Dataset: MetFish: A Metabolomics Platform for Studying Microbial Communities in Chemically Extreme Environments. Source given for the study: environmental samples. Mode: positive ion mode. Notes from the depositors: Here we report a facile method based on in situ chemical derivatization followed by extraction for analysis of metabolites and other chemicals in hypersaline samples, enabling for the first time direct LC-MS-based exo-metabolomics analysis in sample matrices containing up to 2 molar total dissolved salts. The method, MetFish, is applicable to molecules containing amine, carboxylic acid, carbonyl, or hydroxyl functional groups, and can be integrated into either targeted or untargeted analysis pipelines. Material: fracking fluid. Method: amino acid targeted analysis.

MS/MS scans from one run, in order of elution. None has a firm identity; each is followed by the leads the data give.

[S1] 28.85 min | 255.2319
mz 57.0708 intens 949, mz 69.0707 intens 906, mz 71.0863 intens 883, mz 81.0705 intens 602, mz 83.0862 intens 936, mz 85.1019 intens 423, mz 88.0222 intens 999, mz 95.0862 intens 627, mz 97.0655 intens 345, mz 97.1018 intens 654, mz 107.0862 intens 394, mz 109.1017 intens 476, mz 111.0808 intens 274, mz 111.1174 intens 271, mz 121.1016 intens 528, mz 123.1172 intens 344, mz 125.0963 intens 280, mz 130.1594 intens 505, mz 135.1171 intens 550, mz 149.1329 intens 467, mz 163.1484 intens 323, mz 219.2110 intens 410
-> Composition C16H31O2+; not identified further. Class: Fatty Acyls. (p = 1.00).
Peak assignments: 219.2110 C16H27+ (loss of 2 H2O); 135.1171 C10H15+; 125.0963 C8H13O+; 123.1172 C9H15+; 121.1016 C9H13+; 111.1174 C8H15+; 111.0808 C7H11O+; 109.1017 C8H13+; 107.0862 C8H11+; 97.1018 C7H13+; 97.0655 C6H9O+; 95.0862 C7H11+; 85.1019 C6H13+; 83.0862 C6H11+; 81.0705 C6H9+; 71.0863 C5H11+; 69.0707 C5H9+; 57.0708 C4H9+

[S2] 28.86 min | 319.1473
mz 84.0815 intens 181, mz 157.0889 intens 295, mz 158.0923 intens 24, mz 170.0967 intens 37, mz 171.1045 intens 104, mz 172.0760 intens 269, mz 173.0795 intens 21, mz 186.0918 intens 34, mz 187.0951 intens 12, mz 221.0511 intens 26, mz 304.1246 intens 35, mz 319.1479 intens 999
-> [M+H]+ of C17H22N2O2S, probably N,N-dimethyl-5-piperidin-1-ylsulfonylnaphthalen-1-amine, CN(C)c1cccc2c(S(=O)(=O)N3CCCCC3)cccc12. Class: Naphthalenes. (p = 0.74).
Peak assignments: 319.1479 C17H23N2O2S+ (precursor); 304.1246 C16H20N2O2S+•; 186.0918 C12H12NO+; 172.0760 C11H10NO+; 157.0889 C11H11N+•; 84.0815 C5H10N+ tetrahydropyridinium (piperidine type)
Chance of each structure for C17H22N2O2S [M+H]+: N,N-dimethyl-5-piperidin-1-ylsulfonylnaphthalen-1-amine, CN(C)c1cccc2c(S(=O)(=O)N3CCCCC3)cccc12: 74%; not listed: 26%

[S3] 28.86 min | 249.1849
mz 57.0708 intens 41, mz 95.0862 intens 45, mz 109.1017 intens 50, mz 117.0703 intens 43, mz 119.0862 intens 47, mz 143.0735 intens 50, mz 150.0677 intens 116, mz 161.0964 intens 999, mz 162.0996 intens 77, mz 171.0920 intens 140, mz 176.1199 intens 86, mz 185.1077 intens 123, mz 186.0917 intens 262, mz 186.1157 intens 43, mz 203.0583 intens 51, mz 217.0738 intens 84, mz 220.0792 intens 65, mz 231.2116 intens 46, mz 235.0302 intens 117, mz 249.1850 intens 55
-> Likely formula C16H24O2 ([M+H]+, ion C16H25O2+). (p = 0.85).
Peak assignments: 249.1850 C16H25O2+ (precursor); 161.0964 C11H13O+ (loss of C5H12O); 150.0677 C9H10O2+•; 119.0862 C9H11+; 117.0703 C9H9+; 109.1017 C8H13+; 95.0862 C7H11+; 57.0708 C4H9+

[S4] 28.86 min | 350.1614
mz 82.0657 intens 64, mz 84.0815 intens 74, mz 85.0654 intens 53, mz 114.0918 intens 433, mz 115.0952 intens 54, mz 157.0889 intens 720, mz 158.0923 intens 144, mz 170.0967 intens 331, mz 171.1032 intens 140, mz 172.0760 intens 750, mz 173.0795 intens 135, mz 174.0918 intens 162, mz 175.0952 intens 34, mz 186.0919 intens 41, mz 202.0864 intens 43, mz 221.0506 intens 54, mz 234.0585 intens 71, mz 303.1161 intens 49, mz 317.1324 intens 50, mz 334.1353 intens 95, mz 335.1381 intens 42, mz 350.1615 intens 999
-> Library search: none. Ranked ion formulas (unconfirmed): C18H24NO6+ (score 0.17, explains 67%). Small ions: 114.0918 C6H12NO+, 85.0654 C5H9O+, 84.0815 C5H10N+, 82.0657 C5H8N+.

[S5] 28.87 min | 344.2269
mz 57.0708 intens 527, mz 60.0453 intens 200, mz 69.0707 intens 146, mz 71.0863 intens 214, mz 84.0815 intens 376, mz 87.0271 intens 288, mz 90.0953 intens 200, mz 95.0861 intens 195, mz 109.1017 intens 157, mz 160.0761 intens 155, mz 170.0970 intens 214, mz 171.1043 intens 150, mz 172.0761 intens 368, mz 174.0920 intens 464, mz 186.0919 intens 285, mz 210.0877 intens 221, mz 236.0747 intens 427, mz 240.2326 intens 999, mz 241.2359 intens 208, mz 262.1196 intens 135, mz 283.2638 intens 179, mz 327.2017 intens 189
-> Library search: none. Ranked ion formulas (unconfirmed): C18H34NO3S+ (score 0.53, explains 73%). If right, neutral C18H33NO3S, [M+H]+. Assuming C18H34NO3S+: assigned ions: 327.2017 C18H31O3S+, 240.2326 C15H30NO+, 160.0761 C10H10NO+, 109.1017 C8H13+, 95.0861 C7H11+, 87.0271 C4H7S+, 84.0815 C5H10N+, 71.0863 C5H11+, 69.0707 C5H9+, 60.0453 C2H6NO+, 57.0708 C4H9+. Precursor loses NH3 to 327.2017.

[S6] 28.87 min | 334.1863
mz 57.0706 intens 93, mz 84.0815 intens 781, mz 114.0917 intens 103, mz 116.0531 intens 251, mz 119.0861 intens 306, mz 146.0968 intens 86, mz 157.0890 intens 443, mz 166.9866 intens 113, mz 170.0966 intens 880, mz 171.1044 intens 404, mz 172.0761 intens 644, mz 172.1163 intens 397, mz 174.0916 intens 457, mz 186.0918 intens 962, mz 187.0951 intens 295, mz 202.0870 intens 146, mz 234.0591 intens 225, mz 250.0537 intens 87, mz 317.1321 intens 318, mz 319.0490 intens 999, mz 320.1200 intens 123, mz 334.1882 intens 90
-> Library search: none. No confident formula. Small ions: 119.0861 C9H11+, 114.0917 C6H12NO+, 84.0815 C5H10N+, 57.0706 C4H9+.

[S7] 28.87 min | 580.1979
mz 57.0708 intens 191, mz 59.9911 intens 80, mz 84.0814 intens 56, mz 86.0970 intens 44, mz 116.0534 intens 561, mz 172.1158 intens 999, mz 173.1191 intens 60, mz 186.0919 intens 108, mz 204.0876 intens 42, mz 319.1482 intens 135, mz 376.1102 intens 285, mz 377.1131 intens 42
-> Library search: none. No confident formula. Small ions: 84.0814 C5H10N+, 57.0708 C4H9+.

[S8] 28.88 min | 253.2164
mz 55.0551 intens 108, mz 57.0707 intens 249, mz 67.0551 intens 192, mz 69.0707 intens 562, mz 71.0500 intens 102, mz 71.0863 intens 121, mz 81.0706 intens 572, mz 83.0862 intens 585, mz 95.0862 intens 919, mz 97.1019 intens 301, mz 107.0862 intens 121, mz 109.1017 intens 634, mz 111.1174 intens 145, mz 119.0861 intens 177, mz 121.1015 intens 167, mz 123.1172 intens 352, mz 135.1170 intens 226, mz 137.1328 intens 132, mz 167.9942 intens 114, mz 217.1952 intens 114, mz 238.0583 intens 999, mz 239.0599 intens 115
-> Composition C16H29O2+; not identified further. (p = 1.00).
Peak assignments: 137.1328 C10H17+; 135.1170 C10H15+; 123.1172 C9H15+; 121.1015 C9H13+; 119.0861 C9H11+; 111.1174 C8H15+; 109.1017 C8H13+; 107.0862 C8H11+; 97.1019 C7H13+; 95.0862 C7H11+; 83.0862 C6H11+; 81.0706 C6H9+; 71.0863 C5H11+; 71.0500 C4H7O+; 69.0707 C5H9+; 67.0551 C5H7+; 57.0707 C4H9+; 55.0551 C4H7+

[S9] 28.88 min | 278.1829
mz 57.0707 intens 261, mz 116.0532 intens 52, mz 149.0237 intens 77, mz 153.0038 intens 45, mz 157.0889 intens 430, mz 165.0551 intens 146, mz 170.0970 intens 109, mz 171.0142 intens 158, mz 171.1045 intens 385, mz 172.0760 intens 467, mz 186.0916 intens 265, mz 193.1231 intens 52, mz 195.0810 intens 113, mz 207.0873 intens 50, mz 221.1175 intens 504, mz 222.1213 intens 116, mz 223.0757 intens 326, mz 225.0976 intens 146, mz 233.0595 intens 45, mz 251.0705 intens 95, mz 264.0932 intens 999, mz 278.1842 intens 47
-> Ion formula probably C17H25O3+. What was isolated is the M+1 isotope of that ion.

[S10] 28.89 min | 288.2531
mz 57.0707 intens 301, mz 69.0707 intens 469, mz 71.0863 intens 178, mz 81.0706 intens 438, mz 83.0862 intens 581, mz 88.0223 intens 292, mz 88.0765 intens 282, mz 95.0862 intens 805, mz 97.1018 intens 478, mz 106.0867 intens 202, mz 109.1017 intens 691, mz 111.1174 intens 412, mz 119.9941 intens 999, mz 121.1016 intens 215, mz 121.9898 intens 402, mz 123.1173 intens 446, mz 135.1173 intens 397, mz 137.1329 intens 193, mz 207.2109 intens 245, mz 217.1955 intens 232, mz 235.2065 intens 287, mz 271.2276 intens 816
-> Composition C16H34NO3+; not identified further. (p = 0.98).
Peak assignments: 271.2276 C16H31O3+ (loss of NH3); 235.2065 C16H27O+ (loss of 2 H2O + NH3); 217.1955 C16H25+ (loss of H9NO3); 207.2109 C15H27+ (loss of CH7NO3); 137.1329 C10H17+; 135.1173 C10H15+; 123.1173 C9H15+; 121.1016 C9H13+; 111.1174 C8H15+; 109.1017 C8H13+; 97.1018 C7H13+; 95.0862 C7H11+; 83.0862 C6H11+; 81.0706 C6H9+; 71.0863 C5H11+; 69.0707 C5H9+; 57.0707 C4H9+

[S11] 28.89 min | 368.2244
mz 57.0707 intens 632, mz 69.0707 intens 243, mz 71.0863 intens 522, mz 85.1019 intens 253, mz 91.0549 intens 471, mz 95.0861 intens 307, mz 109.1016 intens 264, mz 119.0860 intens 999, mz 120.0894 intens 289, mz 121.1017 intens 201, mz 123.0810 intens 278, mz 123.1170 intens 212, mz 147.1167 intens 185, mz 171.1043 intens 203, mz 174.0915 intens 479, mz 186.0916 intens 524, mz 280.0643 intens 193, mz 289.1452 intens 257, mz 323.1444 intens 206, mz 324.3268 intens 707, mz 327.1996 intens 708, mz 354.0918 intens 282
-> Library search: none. No confident formula. Small ions: 123.1170 C9H15+, 123.0810 C8H11O+, 121.1017 C9H13+, 119.0860 C9H11+, 109.1016 C8H13+, 95.0861 C7H11+, 91.0549 C7H7+, 85.1019 C6H13+, 71.0863 C5H11+, 69.0707 C5H9+, 57.0707 C4H9+.

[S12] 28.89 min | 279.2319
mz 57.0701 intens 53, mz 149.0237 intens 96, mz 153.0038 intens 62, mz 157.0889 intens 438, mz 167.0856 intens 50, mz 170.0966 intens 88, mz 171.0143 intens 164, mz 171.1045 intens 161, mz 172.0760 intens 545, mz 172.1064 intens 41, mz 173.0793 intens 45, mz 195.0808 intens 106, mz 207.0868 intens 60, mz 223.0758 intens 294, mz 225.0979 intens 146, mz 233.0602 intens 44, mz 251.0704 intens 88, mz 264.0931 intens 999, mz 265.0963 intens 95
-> Composition C18H31O2+; not identified further. This ion alone may not settle the call.

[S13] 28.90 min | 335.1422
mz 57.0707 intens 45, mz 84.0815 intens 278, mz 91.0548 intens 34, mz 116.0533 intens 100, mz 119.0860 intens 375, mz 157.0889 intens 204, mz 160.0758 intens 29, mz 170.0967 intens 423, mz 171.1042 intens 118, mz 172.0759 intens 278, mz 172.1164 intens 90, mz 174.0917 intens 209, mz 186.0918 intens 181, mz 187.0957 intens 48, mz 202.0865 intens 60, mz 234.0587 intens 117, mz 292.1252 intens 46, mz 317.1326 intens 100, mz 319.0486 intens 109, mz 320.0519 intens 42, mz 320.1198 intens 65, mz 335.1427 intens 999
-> Tentatively 1-[5-(dimethylamino)naphthalen-1-yl]sulfonylpiperidin-3-ol, CN(C)c1cccc2c(S(=O)(=O)N3CCCC(O)C3)cccc12 or a related isomer (C17H22N2O3S, [M+H]+). Class: Naphthalenes. (p = 0.52).
Peak assignments: 335.1427 C17H23N2O3S+ (precursor); 320.1198 C16H20N2O3S+•; 317.1326 C17H21N2O2S+ (loss of H2O); 292.1252 C15H20N2O2S+•; 234.0587 C12H12NO2S+; 202.0865 C12H12NO2+; 186.0918 C12H12NO+; 172.1164 C9H18NS+; 172.0759 C11H10NO+; 160.0758 C10H10NO+; 157.0889 C11H11N+•; 119.0860 C9H11+; 116.0533 C5H10NS+; 91.0548 C7H7+; 84.0815 C5H10N+; 57.0707 C4H9+
Chance of each structure for C17H22N2O3S [M+H]+: 1-[5-(dimethylamino)naphthalen-1-yl]sulfonylpiperidin-3-ol, CN(C)c1cccc2c(S(=O)(=O)N3CCCC(O)C3)cccc12: 41%; 1-[5-(dimethylamino)naphthalen-1-yl]sulfonylpiperidin-4-ol, CN(C)c1cccc2c(S(=O)(=O)N3CCC(O)CC3)cccc12: 17%; CN(C)c1cccc2c(S(=O)(=O)N3CCCC3CO)cccc12: 4%; not listed: 38%

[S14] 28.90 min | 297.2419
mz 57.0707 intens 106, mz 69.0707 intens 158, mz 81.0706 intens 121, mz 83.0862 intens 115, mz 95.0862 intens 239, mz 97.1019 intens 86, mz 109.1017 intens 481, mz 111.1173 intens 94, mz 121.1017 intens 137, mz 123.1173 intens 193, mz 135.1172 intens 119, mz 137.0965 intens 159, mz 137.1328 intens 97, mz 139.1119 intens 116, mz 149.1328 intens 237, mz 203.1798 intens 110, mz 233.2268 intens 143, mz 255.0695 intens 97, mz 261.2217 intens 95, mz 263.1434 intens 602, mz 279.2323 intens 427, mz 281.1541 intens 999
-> Likely formula C18H32O3 ([M+H]+, ion C18H33O3+). (p = 0.82).
Peak assignments: 279.2323 C18H31O2+ (loss of H2O); 261.2217 C18H29O+ (loss of 2 H2O); 233.2268 C17H29+ (loss of CH2O2 + H2O); 203.1798 C15H23+ (loss of C3H10O3); 149.1328 C11H17+; 139.1119 C9H15O+; 137.1328 C10H17+; 137.0965 C9H13O+; 135.1172 C10H15+; 123.1173 C9H15+; 121.1017 C9H13+; 111.1173 C8H15+; 109.1017 C8H13+; 97.1019 C7H13+; 95.0862 C7H11+; 83.0862 C6H11+; 81.0706 C6H9+; 69.0707 C5H9+; 57.0707 C4H9+

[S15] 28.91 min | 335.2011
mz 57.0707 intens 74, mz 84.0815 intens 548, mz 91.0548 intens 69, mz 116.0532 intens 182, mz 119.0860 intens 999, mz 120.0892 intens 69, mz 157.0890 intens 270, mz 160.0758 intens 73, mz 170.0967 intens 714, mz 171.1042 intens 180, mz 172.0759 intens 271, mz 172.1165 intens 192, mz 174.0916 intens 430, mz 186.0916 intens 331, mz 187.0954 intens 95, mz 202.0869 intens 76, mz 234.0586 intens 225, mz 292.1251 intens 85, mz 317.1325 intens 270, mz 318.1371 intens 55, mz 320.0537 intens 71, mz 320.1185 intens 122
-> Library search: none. No confident formula. Small ions: 119.0860 C9H11+, 91.0548 C7H7+, 84.0815 C5H10N+, 57.0707 C4H9+.

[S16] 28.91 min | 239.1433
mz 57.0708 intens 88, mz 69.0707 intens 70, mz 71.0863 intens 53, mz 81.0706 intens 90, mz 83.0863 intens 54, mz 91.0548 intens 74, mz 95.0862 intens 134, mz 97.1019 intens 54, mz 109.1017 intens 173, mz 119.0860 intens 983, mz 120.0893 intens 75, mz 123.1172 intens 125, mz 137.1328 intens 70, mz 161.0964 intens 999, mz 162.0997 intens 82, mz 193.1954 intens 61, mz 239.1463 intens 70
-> Likely formula C17H18O ([M+H]+, ion C17H19O+). (p = 0.74).
Peak assignments: 239.1463 C17H19O+ (precursor); 161.0964 C11H13O+ (loss of C6H6); 123.1172 C9H15+; 119.0860 C9H11+; 109.1017 C8H13+; 97.1019 C7H13+; 95.0862 C7H11+; 91.0548 C7H7+; 83.0863 C6H11+; 81.0706 C6H9+; 71.0863 C5H11+; 69.0707 C5H9+; 57.0708 C4H9+

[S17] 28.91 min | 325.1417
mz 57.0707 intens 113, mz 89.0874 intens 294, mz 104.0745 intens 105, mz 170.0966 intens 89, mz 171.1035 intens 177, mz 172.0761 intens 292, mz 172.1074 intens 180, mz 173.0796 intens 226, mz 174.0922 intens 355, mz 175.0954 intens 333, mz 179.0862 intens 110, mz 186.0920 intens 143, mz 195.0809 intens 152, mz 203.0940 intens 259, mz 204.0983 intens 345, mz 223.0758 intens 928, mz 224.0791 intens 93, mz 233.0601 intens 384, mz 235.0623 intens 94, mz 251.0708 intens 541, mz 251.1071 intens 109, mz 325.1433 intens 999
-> Likely calcium adduct ion: CaC11H27NO7+. (p = 0.50)

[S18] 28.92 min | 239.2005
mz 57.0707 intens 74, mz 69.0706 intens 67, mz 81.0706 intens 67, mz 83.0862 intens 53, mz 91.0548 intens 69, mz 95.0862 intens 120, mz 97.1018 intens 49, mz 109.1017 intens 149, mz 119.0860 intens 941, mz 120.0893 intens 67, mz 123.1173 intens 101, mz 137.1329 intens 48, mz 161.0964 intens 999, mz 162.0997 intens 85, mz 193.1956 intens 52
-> Likely formula C15H26O2 ([M+H]+, ion C15H27O2+). (p = 0.90).
Peak assignments: 193.1956 C14H25+ (loss of CH2O2); 137.1329 C10H17+; 123.1173 C9H15+; 119.0860 C9H11+; 109.1017 C8H13+; 97.1018 C7H13+; 95.0862 C7H11+; 91.0548 C7H7+; 83.0862 C6H11+; 81.0706 C6H9+; 69.0706 C5H9+; 57.0707 C4H9+

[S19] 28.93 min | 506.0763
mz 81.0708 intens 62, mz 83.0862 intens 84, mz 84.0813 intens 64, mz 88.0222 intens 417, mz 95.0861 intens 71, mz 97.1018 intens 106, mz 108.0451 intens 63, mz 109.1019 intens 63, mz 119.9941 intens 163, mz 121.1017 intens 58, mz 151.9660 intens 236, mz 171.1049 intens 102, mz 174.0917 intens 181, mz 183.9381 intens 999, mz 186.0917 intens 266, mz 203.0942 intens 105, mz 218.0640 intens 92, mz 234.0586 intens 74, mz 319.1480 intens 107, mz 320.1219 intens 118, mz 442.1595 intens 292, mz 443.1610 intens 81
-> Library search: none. No confident formula. Small ions: 121.1017 C9H13+, 109.1019 C8H13+, 108.0451 C6H6NO+, 97.1018 C7H13+, 95.0861 C7H11+, 84.0813 C5H10N+, 83.0862 C6H11+, 81.0708 C6H9+.

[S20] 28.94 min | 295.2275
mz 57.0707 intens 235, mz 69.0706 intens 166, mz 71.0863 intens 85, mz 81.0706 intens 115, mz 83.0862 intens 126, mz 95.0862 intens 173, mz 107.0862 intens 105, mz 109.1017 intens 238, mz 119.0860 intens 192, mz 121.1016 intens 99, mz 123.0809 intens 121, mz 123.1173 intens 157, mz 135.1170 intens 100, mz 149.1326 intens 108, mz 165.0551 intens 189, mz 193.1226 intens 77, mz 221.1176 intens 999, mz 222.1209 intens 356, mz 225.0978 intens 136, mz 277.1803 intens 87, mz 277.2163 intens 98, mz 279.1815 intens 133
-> Composition C18H31O3+; not identified further. (p = 0.99).
Peak assignments: 193.1226 C12H17O2+; 149.1326 C11H17+; 135.1170 C10H15+; 123.1173 C9H15+; 123.0809 C8H11O+; 121.1016 C9H13+; 119.0860 C9H11+; 109.1017 C8H13+; 107.0862 C8H11+; 95.0862 C7H11+; 83.0862 C6H11+; 81.0706 C6H9+; 71.0863 C5H11+; 69.0706 C5H9+; 57.0707 C4H9+

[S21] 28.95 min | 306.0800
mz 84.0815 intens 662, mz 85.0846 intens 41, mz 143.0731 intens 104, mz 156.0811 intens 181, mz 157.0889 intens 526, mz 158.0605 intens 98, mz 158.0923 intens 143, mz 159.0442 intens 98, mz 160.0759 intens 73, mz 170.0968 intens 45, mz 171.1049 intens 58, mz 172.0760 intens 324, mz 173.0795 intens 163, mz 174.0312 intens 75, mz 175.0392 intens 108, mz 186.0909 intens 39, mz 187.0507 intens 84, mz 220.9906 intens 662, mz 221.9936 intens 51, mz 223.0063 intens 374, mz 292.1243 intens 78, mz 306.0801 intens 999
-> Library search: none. Ranked ion formulas (unconfirmed): C15H16NO4S+ (score 0.71, explains 74%). If right, neutral C15H15NO4S, [M+H]+. Assuming C15H16NO4S+: assigned ions: 223.0063 C10H7O4S+, 175.0392 C10H7O3+, 172.0760 C11H10NO+, 160.0759 C10H10NO+, 159.0442 C10H7O2+, 158.0605 C10H8NO+, 156.0811 C11H10N+, 84.0815 C5H10N+.

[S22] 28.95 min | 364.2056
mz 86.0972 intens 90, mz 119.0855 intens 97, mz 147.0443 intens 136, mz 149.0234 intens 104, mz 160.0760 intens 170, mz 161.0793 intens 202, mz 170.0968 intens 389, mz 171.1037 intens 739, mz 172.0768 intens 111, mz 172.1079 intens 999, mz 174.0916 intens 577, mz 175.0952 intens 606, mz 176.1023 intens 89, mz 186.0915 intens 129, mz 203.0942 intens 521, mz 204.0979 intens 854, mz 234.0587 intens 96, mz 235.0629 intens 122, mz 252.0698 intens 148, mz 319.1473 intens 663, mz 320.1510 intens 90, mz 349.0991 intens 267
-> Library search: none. No confident formula. Small ions: 119.0855 C9H11+, 86.0972 C5H12N+.
